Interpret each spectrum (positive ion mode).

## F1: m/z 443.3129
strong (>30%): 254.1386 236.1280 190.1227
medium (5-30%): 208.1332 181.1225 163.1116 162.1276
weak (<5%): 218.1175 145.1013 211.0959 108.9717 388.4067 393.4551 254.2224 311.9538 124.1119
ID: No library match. Ranked ion formulas (unconfirmed): C23H43N2O6+, score 0.19. Low-mass fragments fit 162.1276 C11H16N+. Eluted at 315 s.

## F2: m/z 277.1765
strong (>30%): 172.0967 [C8H14NO3+ loss of C4H11NO2] 87.0440 [C4H7O2+ loss of C8H18N2O3] 277.1782 [C12H25N2O5+ (precursor)] 235.1676
medium (5-30%): 255.1205 92.9618 91.0910 109.9125
weak (<5%): 83.9093
ID: C12H25N2O5+; most likely C12H24N2O5 as [M+H]+. No structure assigned. A better scan would help confirm this. Eluted at 280 s.

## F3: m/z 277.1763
strong (>30%): 172.0967 [C8H14NO3+ loss of C4H11NO2] 87.0440 [C4H7O2+ loss of C8H18N2O3]
medium (5-30%): 277.1775 [C12H25N2O5+ (precursor)] 165.0544 147.0440 [C9H7O2+ loss of C3H18N2O3]
weak (<5%): 259.1705 158.0807 [C7H12NO3+ loss of C5H13NO2] 221.1192 203.1063 83.0851
ID: Ion formula probably C12H25N2O5+. A better scan would help confirm this. Eluted at 311 s.

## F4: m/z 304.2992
strong (>30%): 304.2992 [C21H38N+ (precursor)] 91.0542 [C7H7+]
medium (5-30%): 212.2373 [C14H30N+ loss of C7H8]
ID: [M]+ of C21H38N: Benzododecinium, CCCCCCCCCCCC[N+](C)(C)Cc1ccccc1, or an isomer much like it. Likely class: Benzene and substituted derivatives. Eluted at 309 s.
Chance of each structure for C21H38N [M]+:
Benzododecinium, CCCCCCCCCCCC[N+](C)(C)Cc1ccccc1, p=97%
something else, p=3%

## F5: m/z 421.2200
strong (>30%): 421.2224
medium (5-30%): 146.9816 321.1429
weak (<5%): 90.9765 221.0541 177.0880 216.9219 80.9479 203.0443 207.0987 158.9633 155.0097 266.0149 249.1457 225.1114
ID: Ion formula probably C21H34NaO7+. This ion alone may not settle the call. Eluted at 319 s.

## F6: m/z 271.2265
strong (>30%): 95.0857 [C7H11+ loss of C9H20O3] 271.2267 [C16H31O3+ (precursor)] 165.0880 81.0699 [C6H9+ loss of C10H22O3] 97.1012 [C7H13+ loss of C9H18O3] 113.0960 [C7H13O+ loss of C9H18O2] 121.1013 [C9H13+ loss of C7H18O3] 83.0856 [C6H11+ loss of C10H20O3]
medium (5-30%): 123.1168 [C9H15+ loss of C7H16O3] 217.1949 [C16H25+ loss of 3 H2O] 133.1006 [C10H13+ loss of C6H18O3] 99.0804 [C6H11O+ loss of C10H20O2] 235.2056 [C16H27O+ loss of 2 H2O] 85.1012 [C6H13+ loss of C10H18O3] 111.1167 [C8H15+ loss of C8H16O3] 109.1014 [C8H13+ loss of C8H18O3] 147.1165 [C11H15+ loss of C5H16O3] 207.2090 [C15H27+ loss of CH2O2 + H2O] 85.0647 [C5H9O+ loss of C11H22O2] 135.1164 [C10H15+ loss of C6H16O3] 195.0996 153.1271 [C10H17O+ loss of C6H14O2] 119.0861 [C9H11+ loss of C7H20O3] 91.0542 [C7H7+ loss of C9H24O3] 134.0598 107.0854 [C8H11+ loss of C8H20O3] 137.1325 [C10H17+ loss of C6H14O3] 253.2156 [C16H29O2+ loss of H2O] 160.1786
ID: C16H31O3+; most likely C16H30O3 as [M+H]+. No structure assigned. Eluted at 315 s.

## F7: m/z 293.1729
strong (>30%): 237.1119 [C13H17O4+ loss of C4H8] 209.1174 [C12H17O3+ loss of C5H8O] 293.1735 [C17H25O4+ (precursor)] 181.0498 [C9H9O4+ loss of C8H16]
medium (5-30%): 111.0441 [C6H7O2+ loss of C11H18O2] 191.1068 [C12H15O2+ loss of C5H10O2] 219.1019 [C13H15O3+ loss of C4H10O] 153.0536 [C8H9O3+ loss of C9H16O]
weak (<5%): 195.1029 99.0978 85.0076
ID: C17H25O4+; most likely C17H24O4 as [M+H]+. No structure assigned. Eluted at 280 s.

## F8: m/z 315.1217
strong (>30%): 149.0598 [C9H9O2+ (*CCOC(=O)c1ccccc1)]
medium (5-30%): 105.0335 [C7H5O+ benzoyl] 182.1175 136.1122 155.1068
weak (<5%): 200.1285 256.1905 164.1072
ID: Likely Diethylene glycol dibenzoate, O=C(OCCOCCOC(=O)c1ccccc1)c1ccccc1 (C18H18O5, [M+H]+). Eluted at 301 s.
Chance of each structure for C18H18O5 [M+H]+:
Diethylene glycol dibenzoate, O=C(OCCOCCOC(=O)c1ccccc1)c1ccccc1, p=84%
something else, p=16%

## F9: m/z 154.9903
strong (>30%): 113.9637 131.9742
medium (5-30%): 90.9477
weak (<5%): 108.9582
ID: Likely inorganic or metal-containing ion. Eluted at 306 s.

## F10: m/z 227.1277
strong (>30%): 83.0856 [C6H11+ loss of C6H8O4]
medium (5-30%): 90.9766 100.1120 209.1659
ID: [M+H]+ of C12H18O4; a weak lead is 1,6-Bis(acryloyloxy)hexane, C=CC(=O)OCCCCCCOC(=O)C=C or something close to it. Eluted at 289 s.
Chance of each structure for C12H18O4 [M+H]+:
1,6-Bis(acryloyloxy)hexane, C=CC(=O)OCCCCCCOC(=O)C=C, p=38%
(3-methyl-5-prop-2-enoyloxypentyl) prop-2-enoate, C=CC(=O)OCCC(C)CCOC(=O)C=C, p=3%
5-prop-2-enoyloxyhexyl prop-2-enoate, C=CC(=O)OCCCCC(C)OC(=O)C=C, p=3%
something else, p=56%

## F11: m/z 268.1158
strong (>30%): 186.1121 [C9H16NO3+ loss of C2H3NaO2] 172.0966 [C8H14NO3+ loss of C3H5NaO2] 87.0439 [C4H7O2+ loss of C7H12NNaO3] 101.0596 [C5H9O2+ loss of C6H10NNaO3]
medium (5-30%): 268.1150 [C11H19NNaO5+ (precursor)] 205.1970
ID: Ion formula probably C11H19NNaO5+. This ion alone may not settle the call. Eluted at 284 s.

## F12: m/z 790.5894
strong (>30%): 117.0908 [C6H13O2+] 175.1323 [C9H19O3+]
medium (5-30%): 233.1747 [C12H25O4+] 115.0754 [C6H11O2+] 184.0736 594.9318 408.0224 436.4557 234.8929 158.1752 76.1056
ID: Likely CC(O)COC(C)COC(C)COC(C)COC(C)COC(C)COC(C)COC(C)COC(C)COC(C)COC(C)COC(C)COC(C)CO (C39H80O14, [M+NH4]+). Likely class: Organooxygen compounds. Eluted at 306 s.
Chance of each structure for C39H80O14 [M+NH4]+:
CC(O)COC(C)COC(C)COC(C)COC(C)COC(C)COC(C)COC(C)COC(C)COC(C)COC(C)COC(C)COC(C)CO, p=73%
something else, p=27%

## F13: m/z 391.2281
strong (>30%): 391.2309 [C15H31N6O6+ (precursor)] 149.0233 [C8H5O3+] 177.0882 155.0105 207.0990
medium (5-30%): 283.1507 98.9840 237.2195 167.0330 [C8H7O4+]
weak (<5%): 121.1011 [C9H13+] 83.0855 [C6H11+] 109.1014 [C8H13+] 219.2109 163.1469 81.0699 123.1167 190.0303 97.8998 97.1009
ID: C15H31N6O6+; most likely C15H30N6O6 as [M+H]+. No structure assigned. Eluted at 308 s.
Chance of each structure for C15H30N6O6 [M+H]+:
Hexa(methoxymethyl)melamine, COCN(COC)c1nc(N(COC)COC)nc(N(COC)COC)n1, p=35%
COCN(Cc1nc(N(COC)COC)nc(N(COC)COC)n1)OC, p=4%
something else, p=61%

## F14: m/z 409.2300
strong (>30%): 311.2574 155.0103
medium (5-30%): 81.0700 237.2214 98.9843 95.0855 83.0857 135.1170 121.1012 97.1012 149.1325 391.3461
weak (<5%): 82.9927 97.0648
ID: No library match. No confident formula. Low-mass fragments fit 149.1325 C11H17+, 135.1170 C10H15+, 121.1012 C9H13+, 97.1012 C7H13+, 95.0855 C7H11+, 83.0857 C6H11+, 81.0700 C6H9+. Eluted at 309 s.

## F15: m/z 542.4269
strong (>30%): 89.0598 [C4H9O2+] 133.0861 [C6H13O3+]
medium (5-30%): 177.1128 [C8H17O4+] 85.1014 [C6H13+] 525.3983 [C27H57O9+ loss of NH3] 371.2282 [C16H35O9+ loss of C11H25N]
weak (<5%): 87.0443 447.3484 243.2312 117.0910 287.2605 379.1592 542.4291 [C27H60NO9+ (precursor)] 97.1014
ID: [M+NH4]+ of C27H56O9; a weak lead is CCCCCCCCCCCOCCOCCOCCOCCOCCOCCOCCOCCO or something close to it. Likely class: Organooxygen compounds. Eluted at 321 s.
Chance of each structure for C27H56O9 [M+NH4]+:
CCCCCCCCCCCOCCOCCOCCOCCOCCOCCOCCOCCO, p=51%
something else, p=49%

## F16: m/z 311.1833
strong (>30%): 209.1171 [C12H17O3+ loss of C5H10O2] 237.1120 [C13H17O4+ loss of C4H10O]
medium (5-30%): 83.0492 [C5H7O+] 255.1216 [C13H19O5+ loss of C4H8] 153.0543 [C8H9O3+ loss of C9H18O2] 191.1063 [C12H15O2+ loss of C5H12O3] 293.1740 [C17H25O4+ loss of H2O]
weak (<5%): 181.0494 [C9H9O4+ loss of C8H18O] 311.1854 [C17H27O5+ (precursor)] 181.1219
ID: C17H27O5+; most likely C17H26O5 as [M+H]+. No structure assigned. Eluted at 276 s.

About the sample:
Acquired on: Q-Exactive
This injection: run type: blank
Data set: Corn Time Laps II
